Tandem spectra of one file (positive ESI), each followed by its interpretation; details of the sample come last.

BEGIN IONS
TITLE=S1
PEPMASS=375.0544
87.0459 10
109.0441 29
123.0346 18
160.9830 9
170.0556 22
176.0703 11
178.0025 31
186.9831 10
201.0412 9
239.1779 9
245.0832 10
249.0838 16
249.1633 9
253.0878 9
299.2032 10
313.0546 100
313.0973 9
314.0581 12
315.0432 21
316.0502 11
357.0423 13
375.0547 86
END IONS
Best ion formula, uncertain: C18H13ClFN2O4+. (p = 0.64). RT = 3.5 min.
Chance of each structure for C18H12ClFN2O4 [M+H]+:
  O=C(c1ccccc1F)c1cc(Cl)ccc1-n1c(C(=O)O)cnc1CO (in silico), p=0.11
  Cc1cc(-c2ccc(F)cc2Cl)c(C(=O)O)c(-c2ncc[nH]2)c1C(=O)O, p=0.04
  other, p=0.85
Annotated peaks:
  109.0441 C7H6F+
  123.0346 C6H4FN2+
  186.9831 C7H3ClFNO2+•
  313.0546 C17H11ClFN2O+ loss of CH2O3
  315.0432 C17H11ClFNO2+•
  316.0502 C17H13ClO4+•
  357.0423 C18H11ClFN2O3+ loss of H2O
  375.0547 precursor

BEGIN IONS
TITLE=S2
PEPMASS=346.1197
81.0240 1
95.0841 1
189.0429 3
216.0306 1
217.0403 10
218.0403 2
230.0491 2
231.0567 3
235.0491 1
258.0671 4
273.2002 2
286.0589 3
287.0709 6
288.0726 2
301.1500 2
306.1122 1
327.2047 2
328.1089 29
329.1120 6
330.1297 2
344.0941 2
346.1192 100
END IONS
Tentatively 3-oxociprofloxacin, O=C1CN(c2cc3c(cc2F)c(=O)c(C(=O)O)cn3C2CC2)CCN1 (C17H16FN3O4, [M+H]+). Class: Quinolines and derivatives. (p = 0.68). RT = 3.5 min.
Chance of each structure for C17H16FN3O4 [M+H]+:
  3-oxociprofloxacin, O=C1CN(c2cc3c(cc2F)c(=O)c(C(=O)O)cn3C2CC2)CCN1, p=0.68
  other, p=0.32
Annotated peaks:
  231.0567 C12H8FN2O2+
  287.0709 C16H12FO4+ loss of CH5N3
  306.1122 C16H17FNO4+ loss of CN2
  328.1089 C17H15FN3O3+ loss of H2O
  346.1192 precursor

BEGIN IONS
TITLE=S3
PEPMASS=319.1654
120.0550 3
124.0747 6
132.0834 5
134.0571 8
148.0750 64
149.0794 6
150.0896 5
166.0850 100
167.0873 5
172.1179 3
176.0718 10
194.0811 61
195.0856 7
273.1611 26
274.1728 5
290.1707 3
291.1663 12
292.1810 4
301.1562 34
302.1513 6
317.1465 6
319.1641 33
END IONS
Best ion formula, uncertain: C17H23N2O4+. This scan alone may not settle the call. (p = 0.66). RT = 3.6 min.
Annotated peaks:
  124.0747 C7H10NO+
  148.0750 C9H10NO+
  166.0850 C9H12NO2+
  194.0811 C10H12NO3+
  319.1641 precursor

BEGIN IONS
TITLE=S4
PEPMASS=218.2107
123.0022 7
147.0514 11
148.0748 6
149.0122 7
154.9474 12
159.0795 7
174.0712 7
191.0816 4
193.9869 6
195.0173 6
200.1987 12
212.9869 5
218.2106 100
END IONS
Best ion formula, uncertain: C12H28NO2+. This scan alone may not settle the call. RT = 3.6 min

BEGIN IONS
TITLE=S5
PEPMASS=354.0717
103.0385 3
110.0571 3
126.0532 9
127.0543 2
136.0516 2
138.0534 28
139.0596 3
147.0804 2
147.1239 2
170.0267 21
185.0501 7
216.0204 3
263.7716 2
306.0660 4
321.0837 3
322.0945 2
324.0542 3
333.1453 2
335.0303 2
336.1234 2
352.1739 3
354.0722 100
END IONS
Ion formula C15H14F2N3O3S+; adduct and structure open. RT = 3.6 min

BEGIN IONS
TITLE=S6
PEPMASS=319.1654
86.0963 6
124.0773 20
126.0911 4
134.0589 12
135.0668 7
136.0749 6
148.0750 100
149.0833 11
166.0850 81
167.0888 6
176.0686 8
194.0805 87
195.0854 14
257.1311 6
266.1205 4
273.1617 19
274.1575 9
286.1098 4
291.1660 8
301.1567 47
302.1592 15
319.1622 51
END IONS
Formula candidates: C17H23N2O4+, score 0.90. The first would be C17H22N2O4 as [M+H]+. Under C17H23N2O4+: main product ions: 194.0805 C10H12NO3+, 166.0850 C9H12NO2+, 148.0750 C9H10NO+, 136.0749 C8H10NO+, 134.0589 C8H8NO+, 126.0911 C7H12NO+, 86.0963 C5H12N+. RT = 3.6 min

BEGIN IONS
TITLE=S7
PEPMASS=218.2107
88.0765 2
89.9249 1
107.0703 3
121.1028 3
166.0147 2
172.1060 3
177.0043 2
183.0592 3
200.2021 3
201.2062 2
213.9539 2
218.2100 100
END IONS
Best ion formula, uncertain: C12H28NO2+. This scan alone may not settle the call. RT = 3.6 min

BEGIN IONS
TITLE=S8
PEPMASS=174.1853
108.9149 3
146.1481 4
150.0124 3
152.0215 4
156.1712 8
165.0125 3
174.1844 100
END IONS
Best ion formula, uncertain: C10H24NO+. RT = 3.7 min

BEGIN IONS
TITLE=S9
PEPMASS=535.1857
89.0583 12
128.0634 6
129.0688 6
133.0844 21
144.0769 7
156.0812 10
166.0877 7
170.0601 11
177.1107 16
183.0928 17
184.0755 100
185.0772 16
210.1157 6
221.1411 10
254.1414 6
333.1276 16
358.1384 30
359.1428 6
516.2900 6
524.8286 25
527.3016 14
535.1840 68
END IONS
Small ions: 156.0812 C11H10N+, 129.0688 C10H9+. RT = 3.7 min

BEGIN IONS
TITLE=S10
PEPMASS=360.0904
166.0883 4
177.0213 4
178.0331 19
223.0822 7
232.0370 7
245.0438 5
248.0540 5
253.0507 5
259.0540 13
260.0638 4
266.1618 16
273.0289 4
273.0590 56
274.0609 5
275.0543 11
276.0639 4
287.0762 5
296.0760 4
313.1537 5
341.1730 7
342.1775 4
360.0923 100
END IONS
Best ion formula, uncertain: C18H16ClFN3O2+. This ion alone may not settle the call. RT = 3.7 min

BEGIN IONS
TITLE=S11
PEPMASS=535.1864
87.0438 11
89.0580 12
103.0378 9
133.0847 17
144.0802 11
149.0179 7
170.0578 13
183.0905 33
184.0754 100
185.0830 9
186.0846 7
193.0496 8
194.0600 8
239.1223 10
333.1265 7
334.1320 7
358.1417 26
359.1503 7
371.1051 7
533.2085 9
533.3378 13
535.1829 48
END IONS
Small ions: 144.0802 C10H10N+, 103.0378 C4H7O3+, 87.0438 C4H7O2+. RT = 3.7 min

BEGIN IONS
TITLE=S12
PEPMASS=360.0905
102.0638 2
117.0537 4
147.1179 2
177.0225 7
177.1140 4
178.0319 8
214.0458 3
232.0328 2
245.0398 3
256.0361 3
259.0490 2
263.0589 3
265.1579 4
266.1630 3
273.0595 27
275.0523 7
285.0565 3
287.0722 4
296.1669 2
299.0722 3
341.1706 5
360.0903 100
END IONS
Best ion formula, uncertain: C18H16ClFN3O2+. This ion alone may not settle the call. (p = 0.80). RT = 3.7 min.
Annotated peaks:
  177.0225 C6H7ClFN2O+
  232.0328 C13H8ClFN+
  245.0398 C14H9ClFN+•
  263.0589 C13H12ClN2O2+ loss of C5H4FN
  273.0595 C15H11ClFN2+ loss of C3H5NO2
  287.0722 C16H13ClFN2+ loss of C2H3NO2
  299.0722 C17H13ClFN2+ loss of CH3NO2
  360.0903 precursor

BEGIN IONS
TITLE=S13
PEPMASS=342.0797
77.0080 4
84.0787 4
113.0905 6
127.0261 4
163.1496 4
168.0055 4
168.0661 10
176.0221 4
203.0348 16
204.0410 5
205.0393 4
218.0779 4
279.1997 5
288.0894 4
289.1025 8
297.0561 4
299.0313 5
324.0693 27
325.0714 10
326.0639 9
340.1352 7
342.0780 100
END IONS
Tentatively alpha-Hydroxymidazolam, OCc1ncc2n1-c1ccc(Cl)cc1C(c1ccccc1F)=NC2 (C18H13ClFN3O, [M+H]+). RT = 3.7 min

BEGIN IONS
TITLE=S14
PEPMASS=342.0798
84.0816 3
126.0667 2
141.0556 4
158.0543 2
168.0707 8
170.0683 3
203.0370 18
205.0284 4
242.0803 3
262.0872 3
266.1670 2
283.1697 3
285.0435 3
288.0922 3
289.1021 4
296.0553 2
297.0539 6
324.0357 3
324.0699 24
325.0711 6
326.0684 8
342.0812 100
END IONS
Ion formula C18H14ClFN3O+; adduct and structure open. This scan alone may not settle the call. RT = 3.7 min

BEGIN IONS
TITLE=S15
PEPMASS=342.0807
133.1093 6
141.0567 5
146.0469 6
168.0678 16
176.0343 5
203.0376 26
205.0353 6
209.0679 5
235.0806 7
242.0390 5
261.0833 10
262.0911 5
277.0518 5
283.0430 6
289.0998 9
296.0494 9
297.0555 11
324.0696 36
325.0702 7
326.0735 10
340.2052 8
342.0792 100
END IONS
Tentatively alpha-Hydroxymidazolam, OCc1ncc2n1-c1ccc(Cl)cc1C(c1ccccc1F)=NC2 (C18H13ClFN3O, [M+H]+). (p = 0.52). RT = 3.8 min.
Chance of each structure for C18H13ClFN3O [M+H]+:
  alpha-Hydroxymidazolam, OCc1ncc2n1-c1ccc(Cl)cc1C(c1ccccc1F)=NC2, p=0.52
  4-hydroxymidazolam, Cc1ncc2n1-c1ccc(Cl)cc1C(c1ccccc1F)=NC2O, p=0.13
  other, p=0.35
Annotated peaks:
  141.0567 C10H7N+•
  168.0678 C11H8N2+•
  261.0833 C17H10FN2+ loss of CH4ClNO
  262.0911 C17H11FN2+•
  283.0430 C16H9ClFN2+ loss of C2H5NO
  289.0998 C18H12FN3+•
  296.0494 C17H10ClFN2+•
  324.0696 C18H12ClFN3+ loss of H2O
  342.0792 precursor

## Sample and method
Organism or sample type: Homo sapiens
Mass spectrometer: maXis impact HD
Sample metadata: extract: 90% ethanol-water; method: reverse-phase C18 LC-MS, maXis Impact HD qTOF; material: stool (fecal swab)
Dataset: American Gut Phase 1 - Metabolomics
Repository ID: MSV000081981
